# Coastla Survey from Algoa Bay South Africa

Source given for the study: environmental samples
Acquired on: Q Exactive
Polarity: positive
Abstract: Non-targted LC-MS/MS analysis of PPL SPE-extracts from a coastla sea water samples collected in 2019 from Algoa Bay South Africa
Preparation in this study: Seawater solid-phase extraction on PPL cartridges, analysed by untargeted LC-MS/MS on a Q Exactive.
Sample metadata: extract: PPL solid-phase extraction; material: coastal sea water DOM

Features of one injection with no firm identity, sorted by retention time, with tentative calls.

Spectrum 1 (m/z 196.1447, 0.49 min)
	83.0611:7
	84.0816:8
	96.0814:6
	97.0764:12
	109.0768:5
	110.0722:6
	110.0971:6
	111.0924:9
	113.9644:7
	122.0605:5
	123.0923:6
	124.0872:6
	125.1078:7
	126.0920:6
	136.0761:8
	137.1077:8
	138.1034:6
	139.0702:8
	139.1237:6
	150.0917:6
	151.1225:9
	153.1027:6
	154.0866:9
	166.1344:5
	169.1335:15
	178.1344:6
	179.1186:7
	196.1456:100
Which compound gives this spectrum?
Tentative composition C10H18N3O+. Estimated probability 0.57.
Assigned peaks: 196.1456 C10H18N3O+ precursor; 179.1186 C10H15N2O+ (NH3 lost); 178.1344 C10H16N3+ (H2O lost); 169.1335 C9H17N2O+ (HCN lost); 166.1344 C9H16N3+ (CH2O lost); 153.1027 C8H13N2O+ (C2H5N lost); 151.1225 C9H15N2+ (CH3NO lost); 150.0917 C9H12NO+ (CH6N2 lost); 139.1237 C8H15N2+ (C2H3NO lost); 138.1034 C7H12N3+ (C3H6O lost); 137.1077 C8H13N2+ (C2H5NO lost); 136.0761 C8H10NO+ (C2H8N2 lost); 126.0920 C7H12NO+ (C3H6N2 lost); 125.1078 C7H13N2+ (C3H5NO lost); 124.0872 C6H10N3+ (C4H8O lost); 123.0923 C7H11N2+ (C3H7NO lost); 122.0605 C7H8NO+ (C3H10N2 lost); 111.0924 C6H11N2+ (C4H7NO lost); 110.0971 C7H12N+ (C3H6N2O lost); 110.0722 C5H8N3+ (C5H10O lost); 109.0768 C6H9N2+ (C4H9NO lost); 97.0764 C5H9N2+ (C5H9NO lost); 96.0814 C6H10N+ (C4H8N2O lost); 84.0816 C5H10N+ (C5H8N2O lost); 83.0611 C4H7N2+ (C6H11NO lost)

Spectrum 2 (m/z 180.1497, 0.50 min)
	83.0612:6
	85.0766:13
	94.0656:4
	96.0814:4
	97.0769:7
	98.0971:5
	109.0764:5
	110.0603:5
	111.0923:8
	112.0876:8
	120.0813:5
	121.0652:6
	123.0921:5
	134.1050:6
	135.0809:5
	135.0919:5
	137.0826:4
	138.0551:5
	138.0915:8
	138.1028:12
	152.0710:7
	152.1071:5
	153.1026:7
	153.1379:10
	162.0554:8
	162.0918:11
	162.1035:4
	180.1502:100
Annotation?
Tentative composition C10H18N3+. Estimated probability 0.65.
Assigned peaks: 180.1502 C10H18N3+ precursor; 138.1028 C7H12N3+ (C3H6 lost); 135.0919 C8H11N2+ (C2H7N lost); 123.0921 C7H11N2+ (C3H7N lost); 120.0813 C8H10N+ (C2H8N2 lost); 112.0876 C5H10N3+ (C5H8 lost); 111.0923 C6H11N2+ (C4H7N lost); 109.0764 C6H9N2+ (C4H9N lost); 98.0971 C6H12N+ (C4H6N2 lost); 97.0769 C5H9N2+ (C5H9N lost); 96.0814 C6H10N+ (C4H8N2 lost); 94.0656 C6H8N+ (C4H10N2 lost); 85.0766 C4H9N2+ (C6H9N lost); 83.0612 C4H7N2+ (C6H11N lost)

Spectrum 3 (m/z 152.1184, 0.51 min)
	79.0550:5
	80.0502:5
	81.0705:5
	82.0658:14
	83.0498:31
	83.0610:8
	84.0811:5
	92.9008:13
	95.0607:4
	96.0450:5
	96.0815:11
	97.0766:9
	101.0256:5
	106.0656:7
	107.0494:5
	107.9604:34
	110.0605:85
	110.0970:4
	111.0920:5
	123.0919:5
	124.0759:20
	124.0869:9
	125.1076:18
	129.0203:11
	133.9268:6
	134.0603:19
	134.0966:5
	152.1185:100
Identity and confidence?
Composition C8H14N3+; not identified further. A better scan would help confirm this.

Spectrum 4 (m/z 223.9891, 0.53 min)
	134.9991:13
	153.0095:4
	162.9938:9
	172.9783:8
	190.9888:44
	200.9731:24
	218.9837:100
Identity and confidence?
Reads as metal adduct ion. Estimated probability 0.58.

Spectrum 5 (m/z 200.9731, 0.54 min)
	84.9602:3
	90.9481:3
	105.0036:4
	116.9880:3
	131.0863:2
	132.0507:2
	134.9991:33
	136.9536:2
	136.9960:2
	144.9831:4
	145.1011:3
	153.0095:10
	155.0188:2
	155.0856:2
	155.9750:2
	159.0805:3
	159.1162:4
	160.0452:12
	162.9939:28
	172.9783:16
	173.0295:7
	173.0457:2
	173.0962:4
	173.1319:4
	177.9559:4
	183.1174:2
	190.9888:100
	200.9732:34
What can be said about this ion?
Likely calcium adduct ion: CaC8H3NO3+. Estimated probability 0.93.

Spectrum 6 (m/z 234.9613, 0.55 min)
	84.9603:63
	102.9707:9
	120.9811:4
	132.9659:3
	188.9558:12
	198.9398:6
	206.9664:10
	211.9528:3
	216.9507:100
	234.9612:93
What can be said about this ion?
Reads as inorganic or metal-containing ion. Estimated probability 0.80.

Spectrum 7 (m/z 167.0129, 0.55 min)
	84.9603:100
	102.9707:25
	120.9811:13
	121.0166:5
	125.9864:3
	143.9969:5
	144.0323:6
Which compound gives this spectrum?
Reads as inorganic or metal-containing ion. Estimated probability 0.80.

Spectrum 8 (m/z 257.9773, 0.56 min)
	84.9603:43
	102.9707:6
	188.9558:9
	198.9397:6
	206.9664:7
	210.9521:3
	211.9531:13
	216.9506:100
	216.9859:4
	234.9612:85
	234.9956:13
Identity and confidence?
Reads as inorganic or metal-containing ion. Estimated probability 0.80.

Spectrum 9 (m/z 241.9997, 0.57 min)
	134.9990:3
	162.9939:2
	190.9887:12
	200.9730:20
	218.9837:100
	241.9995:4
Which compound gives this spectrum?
Reads as inorganic or metal-containing ion. Estimated probability 0.80.

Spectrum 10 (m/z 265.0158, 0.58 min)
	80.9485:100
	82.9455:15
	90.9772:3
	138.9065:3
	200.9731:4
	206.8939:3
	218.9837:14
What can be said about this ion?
Reads as inorganic or metal-containing ion. Estimated probability 0.80.

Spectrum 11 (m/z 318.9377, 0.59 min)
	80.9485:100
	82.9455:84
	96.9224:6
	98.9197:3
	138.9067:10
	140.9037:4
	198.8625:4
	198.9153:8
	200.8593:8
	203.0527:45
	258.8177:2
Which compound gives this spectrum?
Reads as inorganic or metal-containing ion. Estimated probability 0.80.

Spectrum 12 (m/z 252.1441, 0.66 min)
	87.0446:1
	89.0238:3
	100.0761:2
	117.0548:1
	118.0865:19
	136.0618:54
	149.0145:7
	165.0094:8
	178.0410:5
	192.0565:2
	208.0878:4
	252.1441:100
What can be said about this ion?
Tentative composition C10H22NO6+. A better scan would help confirm this.

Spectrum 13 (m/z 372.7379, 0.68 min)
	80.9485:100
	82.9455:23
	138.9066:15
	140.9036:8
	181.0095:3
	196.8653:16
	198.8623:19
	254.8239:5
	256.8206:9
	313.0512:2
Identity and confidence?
Reads as inorganic or metal-containing ion. Estimated probability 0.80.

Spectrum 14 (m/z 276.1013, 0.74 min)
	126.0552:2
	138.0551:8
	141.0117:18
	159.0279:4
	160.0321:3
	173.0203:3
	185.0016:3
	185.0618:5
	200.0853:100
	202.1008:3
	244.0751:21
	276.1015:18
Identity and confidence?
Precursor loses CH4O to 244.0751. Tentative formulas, best first: C10H18N3O4S+, score 0.87. If right, neutral C10H17N3O4S, [M+H]+. Under C10H18N3O4S+: main product ions: 244.0751 C9H14N3O3S+, 200.0853 C8H14N3OS+, 141.0117 C5H5N2OS+, 138.0551 C7H8NO2+.

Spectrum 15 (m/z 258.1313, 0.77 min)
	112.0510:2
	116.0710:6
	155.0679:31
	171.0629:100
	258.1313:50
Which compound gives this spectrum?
Tentative composition C10H21NNaO5+. Another ion of the same compound would help confirm this. Estimated probability 0.79.
Assigned peaks: 258.1313 C10H21NNaO5+ precursor; 171.0629 C6H12NaO4+ (C4H9NO lost); 155.0679 C6H12NaO3+ (C4H9NO2 lost); 116.0710 C5H10NO2+ (C5H11NaO3 lost)

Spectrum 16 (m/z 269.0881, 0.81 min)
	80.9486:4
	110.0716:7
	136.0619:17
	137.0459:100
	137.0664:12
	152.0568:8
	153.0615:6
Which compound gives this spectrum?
[M+H]+ of C10H12N4O5, probably Inosine, O=c1nc[nH]c2c1ncn2C1OC(CO)C(O)C1O. Likely class: Purine nucleosides. Estimated probability 0.88.
Candidates for C10H12N4O5 [M+H]+, with the chance of each: 0.88 Inosine, O=c1nc[nH]c2c1ncn2C1OC(CO)C(O)C1O; 0.12 none of these
Assigned peaks: 137.0459 C5H5N4O+ (piece *n1cnc2c(=O)nc[nH]c21); 110.0716 C5H8N3+ (C5H5NO5 lost)

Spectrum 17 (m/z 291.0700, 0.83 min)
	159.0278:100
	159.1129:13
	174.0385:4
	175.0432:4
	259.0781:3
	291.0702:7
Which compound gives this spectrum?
[M+Na]+ of C10H12N4O5, probably Inosine, O=c1nc[nH]c2c1ncn2C1OC(CO)C(O)C1O. Likely class: Purine nucleosides. Another ion of the same compound would help confirm this. Estimated probability 0.85.
Assigned peaks: 291.0702 C10H12N4NaO5+ precursor; 159.0278 C5H4N4NaO+ (C5H8O4 lost)

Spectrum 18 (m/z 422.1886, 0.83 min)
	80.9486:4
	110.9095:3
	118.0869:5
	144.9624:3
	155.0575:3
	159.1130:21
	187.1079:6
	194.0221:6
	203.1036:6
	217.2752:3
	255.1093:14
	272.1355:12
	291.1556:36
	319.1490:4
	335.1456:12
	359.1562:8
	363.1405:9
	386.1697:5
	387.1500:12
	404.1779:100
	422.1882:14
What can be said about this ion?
Precursor loses H2O to 404.1779. Fragments with one fitting formula: 159.1130 C7H15N2O2+. Tentative formulas, best first: C15H28N5O9+, score 0.43.

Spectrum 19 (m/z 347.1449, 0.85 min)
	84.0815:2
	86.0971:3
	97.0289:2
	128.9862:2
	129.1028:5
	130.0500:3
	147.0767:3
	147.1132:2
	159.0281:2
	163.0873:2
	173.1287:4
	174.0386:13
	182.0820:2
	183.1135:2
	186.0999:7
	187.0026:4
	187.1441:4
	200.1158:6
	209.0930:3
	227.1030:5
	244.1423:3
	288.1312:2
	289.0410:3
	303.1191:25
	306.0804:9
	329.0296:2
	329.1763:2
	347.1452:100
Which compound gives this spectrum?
[M+H]+ of C14H22N2O8; best candidate, uncertain: Porphyra-334, COC1=C(NC(C(=O)O)C(C)O)CC(O)(CO)CC1=NCC(=O)O. Likely class: Carboxylic acids and derivatives. Estimated probability 0.67.
Candidates for C14H22N2O8 [M+H]+, with the chance of each: 0.67 Porphyra-334, COC1=C(NC(C(=O)O)C(C)O)CC(O)(CO)CC1=NCC(=O)O; 0.33 none of these
Assigned peaks: 347.1452 C14H23N2O8+ precursor; 303.1191 C12H19N2O7+ (C2H4O lost); 227.1030 C10H15N2O4+ (C4H8O4 lost); 209.0930 C10H13N2O3+ (C4H10O5 lost); 187.1441 C9H19N2O2+ (C5H4O6 lost); 183.1135 C9H15N2O2+ (C5H8O6 lost); 182.0820 C9H12NO3+ (C5H11NO5 lost); 173.1287 C8H17N2O2+ (C6H6O6 lost); 163.0873 C9H11N2O+ (C5H12O7 lost); 147.1132 C6H15N2O2+; 147.0767 C5H11N2O3+; 130.0500 C5H8NO3+; 129.1028 C6H13N2O+; 97.0289 C5H5O2+; 86.0971 C5H12N+; 84.0815 C5H10N+
